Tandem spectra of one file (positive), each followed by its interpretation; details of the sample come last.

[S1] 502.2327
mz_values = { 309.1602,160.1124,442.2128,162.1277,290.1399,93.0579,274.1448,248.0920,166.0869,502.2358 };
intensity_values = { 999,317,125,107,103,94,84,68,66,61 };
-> Precursor loses C2H4O2 to 442.2128. By mass alone: 162.1277 C11H16N+, 160.1124 C11H14N+. Observed at 279 s.

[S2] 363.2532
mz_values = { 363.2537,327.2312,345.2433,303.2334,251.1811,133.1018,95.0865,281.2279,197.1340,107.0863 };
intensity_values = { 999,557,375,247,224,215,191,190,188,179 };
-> Assigned ions: 345.2433 C22H33O3+, 303.2334 C20H31O2+. Composition C22H35O4+; not identified further. Observed at 286 s.
Ranked candidates for C22H36O5 [M+H-H2O]+: 20% Limaprost, CCCCC(C)CC(O)C=CC1C(O)CC(=O)C1CCCCC=CC(=O)O; 4% CCCCCC(O)C=CC1C(CCCCCCC(=O)O)=C(C(C)=O)CC1O; 3% 20-ethyl Prostaglandin E2, CCCCCCCC(O)C=CC1C(O)CC(=O)C1CC=CCCCC(=O)O; 73% something else

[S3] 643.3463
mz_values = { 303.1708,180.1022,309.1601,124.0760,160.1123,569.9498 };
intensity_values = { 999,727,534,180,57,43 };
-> By mass alone: 160.1123 C11H14N+, 124.0760 C7H10NO+. Observed at 296 s.

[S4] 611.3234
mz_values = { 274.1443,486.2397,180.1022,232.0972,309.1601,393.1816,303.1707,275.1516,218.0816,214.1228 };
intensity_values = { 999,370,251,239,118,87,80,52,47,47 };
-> Formula candidates: C36H43N4O5+ 0.11. Observed at 297 s.

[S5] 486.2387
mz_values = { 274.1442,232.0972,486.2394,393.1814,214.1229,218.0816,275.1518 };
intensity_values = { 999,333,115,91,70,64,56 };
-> Formula candidates: C29H32N3O4+ 0.33. Observed at 298 s.

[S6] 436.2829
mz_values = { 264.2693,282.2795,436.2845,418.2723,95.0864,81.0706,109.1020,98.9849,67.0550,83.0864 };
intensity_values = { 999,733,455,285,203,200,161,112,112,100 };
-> Probably LPE O-16:2, C21H42NO6P, as [M+H]+. Observed at 300 s.

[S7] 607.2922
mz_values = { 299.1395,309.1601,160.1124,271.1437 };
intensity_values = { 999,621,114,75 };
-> Fragment formulas: 309.1601 C19H21N2O2+, 299.1395 C17H19N2O3+, 160.1124 C11H14N+. Tentative composition C36H39N4O5+. Class: Azoles. Observed at 304 s.

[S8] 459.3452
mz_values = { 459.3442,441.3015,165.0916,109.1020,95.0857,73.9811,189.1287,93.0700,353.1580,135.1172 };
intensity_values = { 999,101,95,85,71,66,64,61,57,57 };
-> Composition C27H48NaO4+; not identified further. Class: Steroids and steroid derivatives. This ion alone may not settle the call. Observed at 305 s.

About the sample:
Source: Homo sapiens
Acquired on: Q Exactive
Study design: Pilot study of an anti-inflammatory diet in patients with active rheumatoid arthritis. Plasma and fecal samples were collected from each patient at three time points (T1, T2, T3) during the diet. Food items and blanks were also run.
Sample metadata: material: feces; method: C18 reverse phase, ESI positive, Q Exactive; time: visit T2; treatment: anti-inflammatory diet; extract: methanol-water (1:1); clinical group: rheumatoid arthritis
Dataset: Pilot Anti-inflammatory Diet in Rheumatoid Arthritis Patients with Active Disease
Tags: rheumatoid arthritis, diet
Accession: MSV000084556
